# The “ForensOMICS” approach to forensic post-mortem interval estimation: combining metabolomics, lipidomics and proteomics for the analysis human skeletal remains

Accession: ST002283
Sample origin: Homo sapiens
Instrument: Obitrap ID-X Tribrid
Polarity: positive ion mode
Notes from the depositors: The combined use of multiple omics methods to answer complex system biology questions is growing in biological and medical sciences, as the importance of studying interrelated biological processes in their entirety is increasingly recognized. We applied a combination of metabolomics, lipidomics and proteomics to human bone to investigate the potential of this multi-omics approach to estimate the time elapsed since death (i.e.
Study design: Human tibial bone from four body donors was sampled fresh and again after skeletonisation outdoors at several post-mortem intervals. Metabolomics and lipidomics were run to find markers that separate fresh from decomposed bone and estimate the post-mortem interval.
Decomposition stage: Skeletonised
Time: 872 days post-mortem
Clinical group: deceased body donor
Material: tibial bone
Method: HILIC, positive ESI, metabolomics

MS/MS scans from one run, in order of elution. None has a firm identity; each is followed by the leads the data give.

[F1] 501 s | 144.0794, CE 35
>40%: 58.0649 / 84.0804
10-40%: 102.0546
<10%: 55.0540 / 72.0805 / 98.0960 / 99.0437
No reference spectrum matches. No confident formula. The spectrum may be mixed.

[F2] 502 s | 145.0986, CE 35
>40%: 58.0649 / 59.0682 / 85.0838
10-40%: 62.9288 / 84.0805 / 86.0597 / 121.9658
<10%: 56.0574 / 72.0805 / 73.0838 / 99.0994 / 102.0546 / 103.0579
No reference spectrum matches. No confident formula. The spectrum may be mixed.

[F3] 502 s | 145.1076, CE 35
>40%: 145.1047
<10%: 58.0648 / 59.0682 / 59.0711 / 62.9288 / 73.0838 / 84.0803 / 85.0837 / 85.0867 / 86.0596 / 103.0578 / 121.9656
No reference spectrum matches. No confident formula. Neutral losses: C2H4O2 to 85.0867.

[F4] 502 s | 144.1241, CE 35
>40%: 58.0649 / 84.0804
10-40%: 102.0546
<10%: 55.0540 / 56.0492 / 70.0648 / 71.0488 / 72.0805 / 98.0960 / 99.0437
Tentative composition C5H14N5+. The spectrum may be mixed.

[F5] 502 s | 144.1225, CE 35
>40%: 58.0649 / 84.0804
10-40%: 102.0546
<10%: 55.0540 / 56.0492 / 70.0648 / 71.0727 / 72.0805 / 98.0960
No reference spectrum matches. No confident formula. The spectrum may be mixed.

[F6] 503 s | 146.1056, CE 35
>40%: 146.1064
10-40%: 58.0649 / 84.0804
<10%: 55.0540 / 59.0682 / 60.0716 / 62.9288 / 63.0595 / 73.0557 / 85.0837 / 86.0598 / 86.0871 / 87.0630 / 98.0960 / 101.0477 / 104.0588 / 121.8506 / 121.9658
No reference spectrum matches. No confident formula.

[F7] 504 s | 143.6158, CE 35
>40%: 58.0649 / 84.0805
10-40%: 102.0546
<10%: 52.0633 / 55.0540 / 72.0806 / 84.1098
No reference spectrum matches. No confident formula. The spectrum may be mixed.

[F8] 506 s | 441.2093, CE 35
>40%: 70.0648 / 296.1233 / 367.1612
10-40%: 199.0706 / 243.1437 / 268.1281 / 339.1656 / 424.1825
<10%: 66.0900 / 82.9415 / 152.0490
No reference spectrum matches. Candidate ion formulas, none certain: C16H34N4O8P+ (89% of fragment height). Neutral losses: NH3 to 424.1825.

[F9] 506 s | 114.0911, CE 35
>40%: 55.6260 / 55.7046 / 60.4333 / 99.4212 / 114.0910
Ion formula C6H12NO+; adduct and structure open. A better scan would help confirm this. The spectrum may be mixed.

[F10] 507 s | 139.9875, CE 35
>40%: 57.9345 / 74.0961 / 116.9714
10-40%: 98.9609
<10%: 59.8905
Likely inorganic or metal-containing ion. A better scan would help confirm this. The spectrum may be mixed.

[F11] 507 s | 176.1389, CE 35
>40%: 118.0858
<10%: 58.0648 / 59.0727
Tentative composition C7H18N3O2+.

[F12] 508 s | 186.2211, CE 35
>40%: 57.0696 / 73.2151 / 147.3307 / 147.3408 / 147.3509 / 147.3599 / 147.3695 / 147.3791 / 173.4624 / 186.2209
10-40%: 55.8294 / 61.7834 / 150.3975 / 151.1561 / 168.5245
Ion formula C12H28N+; adduct and structure open. A better scan would help confirm this. Much of the strong signal is not assigned to this ion.

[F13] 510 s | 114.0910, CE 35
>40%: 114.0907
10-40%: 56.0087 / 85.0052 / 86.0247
Tentative composition C6H12NO+. The spectrum may be mixed.

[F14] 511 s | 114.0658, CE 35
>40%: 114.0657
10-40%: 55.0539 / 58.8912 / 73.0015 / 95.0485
Likely formula C4H7N3O ([M+H]+, ion C4H8N3O+). The spectrum may be mixed.

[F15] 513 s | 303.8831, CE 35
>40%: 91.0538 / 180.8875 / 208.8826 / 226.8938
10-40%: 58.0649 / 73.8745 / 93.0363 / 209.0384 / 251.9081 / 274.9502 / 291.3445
Likely inorganic or metal-containing ion. The spectrum may be mixed.

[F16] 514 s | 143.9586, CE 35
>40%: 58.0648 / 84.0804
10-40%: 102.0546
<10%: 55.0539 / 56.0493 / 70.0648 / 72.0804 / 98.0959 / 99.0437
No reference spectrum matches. No confident formula. The spectrum may be mixed.

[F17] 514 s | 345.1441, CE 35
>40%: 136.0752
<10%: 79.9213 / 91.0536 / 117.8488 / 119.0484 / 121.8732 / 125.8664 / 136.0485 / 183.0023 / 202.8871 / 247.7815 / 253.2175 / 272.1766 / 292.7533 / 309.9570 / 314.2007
[M+H]+ of C18H20N2O5; a weak lead is Tyr-Tyr, NC(Cc1ccc(O)cc1)C(=O)NC(Cc1ccc(O)cc1)C(=O)O or something close to it. A better scan would help confirm this.
Chance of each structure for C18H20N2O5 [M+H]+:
Tyr-Tyr, NC(Cc1ccc(O)cc1)C(=O)NC(Cc1ccc(O)cc1)C(=O)O: 0.37
something else: 0.63

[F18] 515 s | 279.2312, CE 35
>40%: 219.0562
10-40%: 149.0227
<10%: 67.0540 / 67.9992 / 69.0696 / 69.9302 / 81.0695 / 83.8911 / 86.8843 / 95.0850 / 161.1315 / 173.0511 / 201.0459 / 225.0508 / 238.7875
Tentative composition C18H31O2+. The call may need more than this one scan. The spectrum may be mixed.

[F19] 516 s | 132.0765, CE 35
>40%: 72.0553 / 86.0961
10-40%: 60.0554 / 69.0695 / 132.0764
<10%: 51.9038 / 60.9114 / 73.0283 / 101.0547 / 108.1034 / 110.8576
Likely formula C4H9N3O2 ([M+H]+, ion C4H10N3O2+). Much of the strong signal is not assigned to this ion.

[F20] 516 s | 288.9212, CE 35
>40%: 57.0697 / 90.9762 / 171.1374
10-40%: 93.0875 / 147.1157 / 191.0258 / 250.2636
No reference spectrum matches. No confident formula.

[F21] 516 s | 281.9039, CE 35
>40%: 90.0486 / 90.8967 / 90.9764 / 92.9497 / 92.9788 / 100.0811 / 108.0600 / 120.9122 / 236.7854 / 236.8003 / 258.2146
Likely inorganic or metal-containing ion.

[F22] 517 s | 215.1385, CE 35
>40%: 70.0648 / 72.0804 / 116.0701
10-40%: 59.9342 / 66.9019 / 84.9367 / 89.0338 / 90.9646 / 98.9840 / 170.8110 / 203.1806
Assigned ions: 116.0701 C5H10NO2+, 89.0338 C2H5N2O2+, 72.0804 C4H10N+, 70.0648 C4H8N+. [M+H]+ of C10H18N2O3; probably Valylproline, CC(C)C(N)C(=O)N1CCCC1C(=O)O or a near isomer. Class: Carboxylic acids and derivatives.
Chance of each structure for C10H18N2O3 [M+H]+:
Valylproline, CC(C)C(N)C(=O)N1CCCC1C(=O)O: 0.72
something else: 0.28
